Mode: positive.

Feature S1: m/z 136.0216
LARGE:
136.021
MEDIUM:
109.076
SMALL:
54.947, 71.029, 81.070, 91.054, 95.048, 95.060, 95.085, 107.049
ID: No confident match or formula. Retention 6.3 min.

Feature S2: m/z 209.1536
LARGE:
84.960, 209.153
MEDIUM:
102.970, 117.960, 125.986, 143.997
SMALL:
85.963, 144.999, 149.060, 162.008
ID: Ion formula C13H21O2+; adduct and structure open. A better scan would help confirm this. Some main peaks are unassigned, so the spectrum may be mixed. Retention 6.2 min.

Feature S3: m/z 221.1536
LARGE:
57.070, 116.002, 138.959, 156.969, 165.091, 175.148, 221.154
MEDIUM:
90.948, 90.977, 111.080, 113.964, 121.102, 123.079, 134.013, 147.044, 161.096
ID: Likely formula C14H20O2 ([M+H]+, ion C14H21O2+). Retention 6.1 min.
Fragment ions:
- 57.070 C4H9+
- 111.080 C7H11O+
- 121.102 C9H13+
- 161.096 C11H13O+ (C3H8O lost)
- 165.091 C10H13O2+ (C4H8 lost)
- 175.148 C13H19+ (CH2O2 lost)
- 221.154 precursor
Structure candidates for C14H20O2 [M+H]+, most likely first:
- 2-(4-tert-butyl-2,6-dimethylphenyl)acetic acid, Cc1cc(C(C)(C)C)cc(C)c1CC(=O)O, p=0.14
- 2-(4-tert-butylphenyl)-2-methylpropanoic acid, CC(C)(C)c1ccc(C(C)(C)C(=O)O)cc1, p=0.08
- other, p=0.78

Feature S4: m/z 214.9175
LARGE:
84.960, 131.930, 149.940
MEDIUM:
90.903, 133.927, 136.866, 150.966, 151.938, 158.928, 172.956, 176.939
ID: Reads as inorganic or metal-containing ion. Retention 6.2 min.

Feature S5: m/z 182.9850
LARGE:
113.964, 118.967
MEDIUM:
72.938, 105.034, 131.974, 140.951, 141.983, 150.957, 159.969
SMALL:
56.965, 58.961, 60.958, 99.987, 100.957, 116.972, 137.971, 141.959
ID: Reads as inorganic or metal-containing ion. Retention 6.1 min.

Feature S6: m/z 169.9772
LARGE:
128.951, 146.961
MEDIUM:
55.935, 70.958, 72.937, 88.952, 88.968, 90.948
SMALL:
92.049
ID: Reads as inorganic or metal-containing ion. Retention 6.2 min.

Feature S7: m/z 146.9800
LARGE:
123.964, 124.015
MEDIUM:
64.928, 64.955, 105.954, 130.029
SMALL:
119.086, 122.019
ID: Reads as inorganic or metal-containing ion. A better scan would help confirm this. Retention 6.3 min.

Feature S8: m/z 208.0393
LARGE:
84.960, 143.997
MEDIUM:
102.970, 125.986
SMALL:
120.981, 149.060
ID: Likely calcium adduct ion: CaC7H10N3O2+. Retention 6.2 min.

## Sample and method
Mass spectrometer: Q Exactive
Run type: standard
Method: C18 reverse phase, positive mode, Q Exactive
Material: six sulfonamide standard mix
Data set: ONR Primary - Stool
Keywords: sleep, GNPS, ONR, Stool, Metabolomics
